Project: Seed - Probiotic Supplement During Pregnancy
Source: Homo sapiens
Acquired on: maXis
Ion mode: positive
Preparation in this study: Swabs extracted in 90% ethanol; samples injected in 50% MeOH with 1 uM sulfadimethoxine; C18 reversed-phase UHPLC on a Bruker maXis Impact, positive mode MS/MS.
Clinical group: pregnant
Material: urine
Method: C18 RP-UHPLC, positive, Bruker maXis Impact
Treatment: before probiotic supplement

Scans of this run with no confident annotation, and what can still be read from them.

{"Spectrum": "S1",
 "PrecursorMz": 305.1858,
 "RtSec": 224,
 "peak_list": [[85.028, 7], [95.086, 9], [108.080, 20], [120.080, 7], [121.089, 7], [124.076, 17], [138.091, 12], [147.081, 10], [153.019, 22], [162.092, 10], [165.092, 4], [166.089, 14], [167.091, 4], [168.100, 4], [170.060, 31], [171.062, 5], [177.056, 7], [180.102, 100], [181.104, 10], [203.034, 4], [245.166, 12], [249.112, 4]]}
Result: Tentative composition C17H25N2O3+.
Fragment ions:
  85.028 = C4H5O2+
  95.086 = C7H11+
  108.080 = C7H10N+ (loss of C10H15NO3)
  124.076 = C7H10NO+ (loss of C10H15NO2)
  138.091 = C8H12NO+ (loss of C9H13NO2)
  147.081 = C10H11O+ (loss of C7H14N2O2)
  162.092 = C10H12NO+ (loss of C7H13NO2)
  180.102 = C10H14NO2+ (loss of C7H11NO)
  245.166 = C15H21N2O+ (loss of C2H4O2)

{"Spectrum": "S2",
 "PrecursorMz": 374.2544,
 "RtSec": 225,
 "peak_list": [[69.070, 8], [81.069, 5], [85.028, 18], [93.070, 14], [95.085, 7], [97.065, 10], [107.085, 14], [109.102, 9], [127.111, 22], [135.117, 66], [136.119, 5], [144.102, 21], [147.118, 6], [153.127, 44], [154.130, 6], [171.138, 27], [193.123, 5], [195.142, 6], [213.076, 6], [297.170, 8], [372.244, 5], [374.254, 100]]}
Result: Ion C19H36NO6+, likely [M+H]+ of C19H35NO6; structure open.
Fragment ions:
  69.070 = C5H9+
  85.028 = C4H5O2+
  93.070 = C7H9+
  95.085 = C7H11+
  97.065 = C6H9O+
  107.085 = C8H11+
  109.102 = C8H13+
  127.111 = C8H15O+
  135.117 = C10H15+
  144.102 = C7H14NO2+
  147.118 = C11H15+
  153.127 = C10H17O+
  171.138 = C10H19O2+
  193.123 = C12H17O2+ (loss of C7H19NO4)
  297.170 = C16H25O5+ (loss of C3H11NO)
  374.254 = precursor
Chance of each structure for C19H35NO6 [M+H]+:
  0.12 CCCCCC(O)C1CCC(CC(=O)OC(CC(=O)[O-])C[N+](C)(C)C)O1 (in silico)
  0.88 none of these

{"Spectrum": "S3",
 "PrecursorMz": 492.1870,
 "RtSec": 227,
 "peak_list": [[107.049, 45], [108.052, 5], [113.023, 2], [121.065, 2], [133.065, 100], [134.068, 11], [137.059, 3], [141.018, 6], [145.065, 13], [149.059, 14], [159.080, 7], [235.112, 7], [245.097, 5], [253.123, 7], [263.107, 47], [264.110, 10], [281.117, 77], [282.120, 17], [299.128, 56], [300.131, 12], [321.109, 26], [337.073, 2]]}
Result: [M+NH4]+ of C24H26O10; a weak lead is Enterolactone 3''-glucuronide, O=C1OCC(Cc2cccc(OC3OC(C(=O)O)C(O)C(O)C3O)c2)C1Cc1cccc(O)c1 or something close to it. Likely class: Lignan glycosides.
Fragment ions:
  107.049 = C7H7O+
  133.065 = C9H9O+
  141.018 = C6H5O4+
  145.065 = C10H9O+
  149.059 = C9H9O2+
  159.080 = C11H11O+
  235.112 = C17H15O+
  245.097 = C18H13O+
  253.123 = C17H17O2+
  263.107 = C18H15O2+
  281.117 = C18H17O3+
  299.128 = C18H19O4+ (loss of C6H11NO6)
Chance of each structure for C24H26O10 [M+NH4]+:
  0.26 Enterolactone 3''-glucuronide, O=C1OCC(Cc2cccc(OC3OC(C(=O)O)C(O)C(O)C3O)c2)C1Cc1cccc(O)c1
  0.24 Enterolactone 3'-glucuronide, O=C1OCC(Cc2cccc(O)c2)C1Cc1cccc(OC2OC(C(=O)O)C(O)C(O)C2O)c1
  0.50 none of these

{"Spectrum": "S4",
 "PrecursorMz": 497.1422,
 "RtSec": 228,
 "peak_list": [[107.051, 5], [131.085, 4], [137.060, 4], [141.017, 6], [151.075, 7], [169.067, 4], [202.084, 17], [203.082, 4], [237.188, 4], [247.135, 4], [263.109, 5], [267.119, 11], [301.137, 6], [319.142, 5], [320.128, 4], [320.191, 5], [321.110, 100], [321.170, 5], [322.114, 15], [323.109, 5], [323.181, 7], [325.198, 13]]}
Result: Ion C24H26NaO10+, likely [M+Na]+ of C24H26O10; structure open.
Fragment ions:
  131.085 = C10H11+
  137.060 = C8H9O2+
  151.075 = C9H11O2+
  321.110 = C18H18NaO4+ (loss of C6H8O6)
  323.109 = C14H20NaO7+ (loss of C10H6O3)

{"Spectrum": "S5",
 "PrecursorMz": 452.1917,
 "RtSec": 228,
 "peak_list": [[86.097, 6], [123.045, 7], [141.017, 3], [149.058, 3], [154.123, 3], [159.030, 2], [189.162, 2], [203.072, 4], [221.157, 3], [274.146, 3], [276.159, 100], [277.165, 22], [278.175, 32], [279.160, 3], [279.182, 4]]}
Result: Ion C22H30NO9+, likely [M+H]+ of C22H29NO9; structure open.
Fragment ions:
  86.097 = C5H12N+
  123.045 = C7H7O2+
  276.159 = C16H22NO3+ (loss of C6H8O6)
  278.175 = C16H24NO3+ (loss of C6H6O6)

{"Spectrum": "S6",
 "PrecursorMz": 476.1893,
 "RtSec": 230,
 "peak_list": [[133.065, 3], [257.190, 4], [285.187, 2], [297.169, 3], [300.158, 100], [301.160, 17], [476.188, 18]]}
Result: Tentative composition C22H31NNaO9+. This ion alone may not settle the call.
Fragment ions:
  300.158 = C16H23NNaO3+ (loss of C6H8O6)
  476.188 = precursor

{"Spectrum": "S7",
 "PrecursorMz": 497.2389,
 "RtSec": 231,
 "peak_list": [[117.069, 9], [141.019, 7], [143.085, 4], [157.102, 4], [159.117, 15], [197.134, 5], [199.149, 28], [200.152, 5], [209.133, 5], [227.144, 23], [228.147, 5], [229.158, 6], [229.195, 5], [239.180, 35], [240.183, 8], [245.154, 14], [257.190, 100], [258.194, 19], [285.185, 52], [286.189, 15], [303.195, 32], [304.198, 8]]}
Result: Ion C25H37O10+, likely [M+H]+ of C25H36O10; structure open.
Fragment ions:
  117.069 = C9H9+
  141.019 = C6H5O4+
  143.085 = C11H11+
  157.102 = C12H13+
  159.117 = C12H15+
  199.149 = C15H19+
  209.133 = C16H17+
  227.144 = C16H19O+
  229.158 = C16H21O+
  229.195 = C17H25+
  239.180 = C18H23+
  245.154 = C16H21O2+
  257.190 = C18H25O+
  285.185 = C19H25O2+
  303.195 = C19H27O3+ (loss of C6H10O7)

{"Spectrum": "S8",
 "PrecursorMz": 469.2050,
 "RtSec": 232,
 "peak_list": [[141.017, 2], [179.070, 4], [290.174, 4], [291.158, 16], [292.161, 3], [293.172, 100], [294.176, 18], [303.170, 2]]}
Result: Tentative composition C21H34NaO10+.
Fragment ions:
  291.158 = C17H23O4+ (loss of C4H11NaO6)
  293.172 = C15H26NaO4+ (loss of C6H8O6)

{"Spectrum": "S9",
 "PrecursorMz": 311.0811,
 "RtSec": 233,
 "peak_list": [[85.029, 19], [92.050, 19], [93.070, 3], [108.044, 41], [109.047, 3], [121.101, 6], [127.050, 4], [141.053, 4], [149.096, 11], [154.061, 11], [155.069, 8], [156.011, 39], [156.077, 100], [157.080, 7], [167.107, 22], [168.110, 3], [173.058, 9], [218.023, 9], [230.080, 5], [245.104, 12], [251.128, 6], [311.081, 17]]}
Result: [M+H]+ of C12H14N4O4S, probably Sulfadimethoxine, COc1cc(NS(=O)(=O)c2ccc(N)cc2)nc(OC)n1. Likely class: Benzene and substituted derivatives.
Fragment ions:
  85.029 = C4H5O2+
  92.050 = C6H6N+ (*c1ccc(N)cc1)
  108.044 = C6H6NO+
  121.101 = C9H13+ (loss of C3H2N4O4S)
  127.050 = C5H7N2O2+ (loss of C7H8N2O2S)
  149.096 = C10H13O+ (loss of C2H2N4O3S)
  154.061 = C6H8N3O2+ (*Nc1cc(OC)nc(OC)n1)
  156.011 = C6H6NO2S+ (*S(=O)(=O)c1ccc(N)cc1)
  156.077 = C6H10N3O2+ (*Nc1cc(OC)nc(OC)n1)
  167.107 = C10H15O2+ (loss of C2N4O2S)
  218.023 = C6H8N3O4S+ (*S(=O)(=O)Nc1cc(OC)nc(OC)n1)
  245.104 = C12H13N4O2+ (loss of H2O2S)
  311.081 = precursor
Chance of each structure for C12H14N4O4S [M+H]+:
  0.77 Sulfadimethoxine, COc1cc(NS(=O)(=O)c2ccc(N)cc2)nc(OC)n1
  0.09 sulphamoprine, COc1cc(OC)nc(NS(=O)(=O)c2ccc(N)cc2)n1
  0.05 Sulfadoxine, COc1ncnc(NS(=O)(=O)c2ccc(N)cc2)c1OC
  0.09 none of these

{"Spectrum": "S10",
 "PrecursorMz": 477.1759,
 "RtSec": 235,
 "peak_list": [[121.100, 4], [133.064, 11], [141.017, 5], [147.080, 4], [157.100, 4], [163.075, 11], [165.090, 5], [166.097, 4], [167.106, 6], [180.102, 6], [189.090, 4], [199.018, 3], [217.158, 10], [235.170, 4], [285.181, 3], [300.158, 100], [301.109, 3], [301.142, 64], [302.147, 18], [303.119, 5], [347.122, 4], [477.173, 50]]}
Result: Tentative composition C24H29O10+.
Fragment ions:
  121.100 = C9H13+
  163.075 = C10H11O2+
  165.090 = C10H13O2+
  167.106 = C10H15O2+
  217.158 = C15H21O+
  235.170 = C15H23O2+
  300.158 = C15H24O6+•
  477.173 = precursor

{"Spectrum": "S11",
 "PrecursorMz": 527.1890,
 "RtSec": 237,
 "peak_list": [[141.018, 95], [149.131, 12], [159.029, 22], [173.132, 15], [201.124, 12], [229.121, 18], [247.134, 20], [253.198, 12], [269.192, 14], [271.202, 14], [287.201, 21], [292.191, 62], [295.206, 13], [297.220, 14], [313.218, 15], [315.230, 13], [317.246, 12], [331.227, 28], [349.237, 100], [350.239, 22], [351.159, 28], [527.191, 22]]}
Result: Tentative composition C26H32NaO10+. This scan alone may not settle the call.

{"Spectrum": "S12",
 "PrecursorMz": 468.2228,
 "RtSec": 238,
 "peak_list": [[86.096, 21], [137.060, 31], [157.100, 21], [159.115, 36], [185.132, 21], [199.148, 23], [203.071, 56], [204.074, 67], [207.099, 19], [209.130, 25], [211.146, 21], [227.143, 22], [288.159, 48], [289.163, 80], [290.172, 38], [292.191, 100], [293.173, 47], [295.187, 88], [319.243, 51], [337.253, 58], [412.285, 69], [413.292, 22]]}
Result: Tentative composition C23H34NO9+. This scan alone may not settle the call.

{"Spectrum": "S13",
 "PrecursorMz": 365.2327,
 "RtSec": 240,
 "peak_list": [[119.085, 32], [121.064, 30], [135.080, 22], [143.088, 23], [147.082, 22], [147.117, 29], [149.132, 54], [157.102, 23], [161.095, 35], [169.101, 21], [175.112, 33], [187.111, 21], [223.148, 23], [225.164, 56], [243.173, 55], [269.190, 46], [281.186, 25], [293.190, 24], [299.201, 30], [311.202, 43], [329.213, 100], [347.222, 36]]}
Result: The ion is C21H33O5+.
Fragment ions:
  119.085 = C9H11+
  121.064 = C8H9O+
  135.080 = C9H11O+
  147.117 = C11H15+
  149.132 = C11H17+
  161.095 = C11H13O+
  169.101 = C13H13+ (loss of C8H20O5)
  175.112 = C12H15O+ (loss of C9H18O4)
  187.111 = C13H15O+ (loss of C8H18O4)
  269.190 = C19H25O+ (loss of C2H8O4)
  293.190 = C21H25O+ (loss of H8O4)
  299.201 = C20H27O2+ (loss of CH6O3)
  311.202 = C21H27O2+ (loss of 3 H2O)
  347.222 = C21H31O4+ (loss of H2O)

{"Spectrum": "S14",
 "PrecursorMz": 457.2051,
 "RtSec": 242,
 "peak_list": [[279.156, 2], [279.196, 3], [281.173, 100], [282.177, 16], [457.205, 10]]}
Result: Ion C20H34NaO10+, likely [M+Na]+ of C20H34O10; structure open. This ion alone may not settle the call.
Fragment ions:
  281.173 = C14H26NaO4+ (loss of C6H8O6)
  457.205 = precursor

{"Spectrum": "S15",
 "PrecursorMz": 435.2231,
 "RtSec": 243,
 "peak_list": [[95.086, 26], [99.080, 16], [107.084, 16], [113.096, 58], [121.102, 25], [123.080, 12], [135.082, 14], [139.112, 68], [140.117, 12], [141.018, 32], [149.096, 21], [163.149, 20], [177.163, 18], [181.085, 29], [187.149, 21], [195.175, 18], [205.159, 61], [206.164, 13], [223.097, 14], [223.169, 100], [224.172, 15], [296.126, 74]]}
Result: Ion C20H35O10+, likely [M+H]+ of C20H34O10; structure open.
Fragment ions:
  95.086 = C7H11+
  99.080 = C6H11O+
  113.096 = C7H13O+
  121.102 = C9H13+
  123.080 = C8H11O+
  139.112 = C9H15O+
  141.018 = C6H5O4+
  149.096 = C10H13O+
  177.163 = C13H21+
  181.085 = C10H13O3+
  195.175 = C13H23O+
  205.159 = C14H21O+
  223.097 = C12H15O4+
  223.169 = C14H23O2+

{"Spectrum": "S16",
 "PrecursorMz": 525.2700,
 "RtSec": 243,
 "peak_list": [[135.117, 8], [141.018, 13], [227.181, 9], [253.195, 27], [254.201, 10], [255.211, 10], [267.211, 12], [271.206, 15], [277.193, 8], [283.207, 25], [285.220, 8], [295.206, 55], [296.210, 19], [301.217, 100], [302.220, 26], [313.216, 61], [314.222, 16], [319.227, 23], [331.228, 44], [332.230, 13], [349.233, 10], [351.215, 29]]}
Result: Ion C27H41O10+, likely [M+H]+ of C27H40O10; structure open. Likely class: Steroids and steroid derivatives.
Fragment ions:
  135.117 = C10H15+
  141.018 = C6H5O4+
  253.195 = C19H25+
  255.211 = C19H27+
  267.211 = C20H27+
  271.206 = C19H27O+
  285.220 = C20H29O+
  295.206 = C21H27O+
  301.217 = C20H29O2+
  313.216 = C21H29O2+
  319.227 = C20H31O3+
  331.228 = C21H31O3+ (loss of C6H10O7)
  351.215 = C20H31O5+ (loss of C7H10O5)
Chance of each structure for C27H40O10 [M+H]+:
  0.08 CC12CC(=O)C3C(CCC4CC(O)CCC43C)C1CCC2C(=O)COC1OC(C(=O)O)C(O)C(O)C1O
  0.07 CC12CC(=O)C3C(CCC4CC(OC5OC(C(=O)O)C(O)C(O)C5O)CCC43C)C1CCC2C(=O)CO
  0.03 CC12CCC(=O)CC1CCC1C2CCC2(C)C1CCC2(O)C(=O)COC1OC(C(=O)O)C(O)C(O)C1O (in silico)
  0.82 none of these

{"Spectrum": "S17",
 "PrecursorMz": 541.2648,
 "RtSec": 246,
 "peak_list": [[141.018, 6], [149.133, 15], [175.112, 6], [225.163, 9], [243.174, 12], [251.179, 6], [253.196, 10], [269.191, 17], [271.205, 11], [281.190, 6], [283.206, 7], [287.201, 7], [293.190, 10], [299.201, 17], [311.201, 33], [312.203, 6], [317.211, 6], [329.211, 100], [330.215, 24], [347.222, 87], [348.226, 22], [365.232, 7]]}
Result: [M+H]+ of C27H40O11; a weak lead is CC12CCC(OC3OC(C(=O)O)C(O)C(O)C3O)CC1CCC1C2C(=O)CC2(C)C1CCC2(O)C(=O)CO or something close to it. Likely class: Steroids and steroid derivatives.
Fragment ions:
  141.018 = C6H5O4+
  149.133 = C11H17+
  175.112 = C12H15O+
  225.163 = C17H21+
  243.174 = C17H23O+
  251.179 = C19H23+
  253.196 = C19H25+
  269.191 = C19H25O+
  271.205 = C19H27O+
  281.190 = C20H25O+
  283.206 = C20H27O+
  287.201 = C19H27O2+
  293.190 = C21H25O+
  299.201 = C20H27O2+
  311.201 = C21H27O2+
  317.211 = C20H29O3+
  329.211 = C21H29O3+
  347.222 = C21H31O4+ (loss of C6H10O7)
  365.232 = C21H33O5+ (loss of C6H8O6)
Chance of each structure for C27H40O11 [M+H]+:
  0.33 CC12CCC(OC3OC(C(=O)O)C(O)C(O)C3O)CC1CCC1C2C(=O)CC2(C)C1CCC2(O)C(=O)CO
  0.23 CC12CCC(O)CC1CCC1C2C(=O)CC2(C)C1CCC2(O)C(=O)COC1OC(C(=O)O)C(O)C(O)C1O
  0.44 none of these

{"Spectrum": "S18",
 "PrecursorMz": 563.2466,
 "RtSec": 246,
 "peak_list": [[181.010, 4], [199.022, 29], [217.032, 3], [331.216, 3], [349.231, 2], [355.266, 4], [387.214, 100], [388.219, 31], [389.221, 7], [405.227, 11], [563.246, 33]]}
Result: Tentative composition C27H40NaO11+. This scan alone may not settle the call.
Fragment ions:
  199.022 = C6H8NaO6+
  387.214 = C21H32NaO5+ (loss of C6H8O6)
  405.227 = C23H33O6+ (loss of C4H7NaO5)
  563.246 = precursor

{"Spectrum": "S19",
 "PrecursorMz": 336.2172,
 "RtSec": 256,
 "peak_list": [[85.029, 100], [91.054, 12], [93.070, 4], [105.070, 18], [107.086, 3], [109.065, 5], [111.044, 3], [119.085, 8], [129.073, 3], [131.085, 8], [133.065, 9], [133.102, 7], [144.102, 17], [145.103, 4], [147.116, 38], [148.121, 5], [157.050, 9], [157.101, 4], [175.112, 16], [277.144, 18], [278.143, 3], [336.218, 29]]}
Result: Tentatively the lipid CAR 12:4 (C19H29NO4, [M+H]+).
Fragment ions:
  85.029 = C4H5O2+
  91.054 = C7H7+
  105.070 = C8H9+
  109.065 = C7H9O+
  119.085 = C9H11+
  131.085 = C10H11+
  133.065 = C9H9O+
  133.102 = C10H13+
  144.102 = C7H14NO2+ (loss of C12H16O2)
  147.116 = C11H15+ (loss of C8H15NO4)
  157.050 = C7H9O4+ (loss of C12H21N)
  157.101 = C12H13+ (loss of C7H17NO4)
  175.112 = C12H15O+ (loss of C7H15NO3)
  277.144 = C16H21O4+ (loss of C3H9N)
  336.218 = precursor

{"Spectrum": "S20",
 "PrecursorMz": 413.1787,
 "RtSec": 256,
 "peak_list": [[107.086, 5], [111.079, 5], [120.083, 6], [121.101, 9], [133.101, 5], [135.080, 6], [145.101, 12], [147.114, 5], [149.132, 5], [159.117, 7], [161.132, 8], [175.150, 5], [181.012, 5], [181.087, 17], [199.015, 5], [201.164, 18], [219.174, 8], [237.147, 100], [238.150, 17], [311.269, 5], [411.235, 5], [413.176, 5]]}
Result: Ion C18H30NaO9+, likely [M+Na]+ of C18H30O9; structure open. This ion alone may not settle the call.
Fragment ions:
  107.086 = C8H11+
  121.101 = C9H13+
  133.101 = C10H13+
  135.080 = C9H11O+
  145.101 = C11H13+
  149.132 = C11H17+
  159.117 = C12H15+
  161.132 = C12H17+
  181.087 = C10H13O3+
  201.164 = C15H21+
  219.174 = C15H23O+ (loss of C3H7NaO8)
  237.147 = C12H22NaO3+ (loss of C6H8O6)
  413.176 = precursor

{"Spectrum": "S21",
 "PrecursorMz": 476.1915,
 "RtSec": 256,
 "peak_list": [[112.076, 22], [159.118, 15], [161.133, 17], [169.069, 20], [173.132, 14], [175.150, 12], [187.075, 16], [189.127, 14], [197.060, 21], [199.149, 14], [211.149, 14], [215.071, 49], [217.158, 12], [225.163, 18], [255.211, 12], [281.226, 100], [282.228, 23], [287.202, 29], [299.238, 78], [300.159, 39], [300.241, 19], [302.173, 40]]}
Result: Ion C24H30NO9+, likely [M+H]+ of C24H29NO9; structure open. This scan alone may not settle the call.
Fragment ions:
  112.076 = C6H10NO+
  161.133 = C12H17+
  173.132 = C13H17+
  187.075 = C12H11O2+
  189.127 = C13H17O+
  197.060 = C13H9O2+
  199.149 = C15H19+
  215.071 = C13H11O3+
  217.158 = C15H21O+
  225.163 = C17H21+
  255.211 = C19H27+
  281.226 = C21H29+ (loss of C3HNO9)
  300.159 = C18H22NO3+ (loss of C6H8O6)

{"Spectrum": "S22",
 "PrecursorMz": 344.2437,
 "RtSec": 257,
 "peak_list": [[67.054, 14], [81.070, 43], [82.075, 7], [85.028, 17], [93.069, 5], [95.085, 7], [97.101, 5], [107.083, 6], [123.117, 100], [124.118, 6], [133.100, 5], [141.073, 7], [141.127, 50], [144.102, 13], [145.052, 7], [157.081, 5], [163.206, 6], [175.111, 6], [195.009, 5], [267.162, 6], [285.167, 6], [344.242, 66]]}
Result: Ion C18H34NO5+, likely [M+H]+ of C18H33NO5; structure open.
Fragment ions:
  67.054 = C5H7+
  81.070 = C6H9+
  85.028 = C4H5O2+
  93.069 = C7H9+
  95.085 = C7H11+
  97.101 = C7H13+
  123.117 = C9H15+
  133.100 = C10H13+
  141.127 = C9H17O+
  144.102 = C7H14NO2+
  175.111 = C12H15O+ (loss of C6H19NO4)
  344.242 = precursor
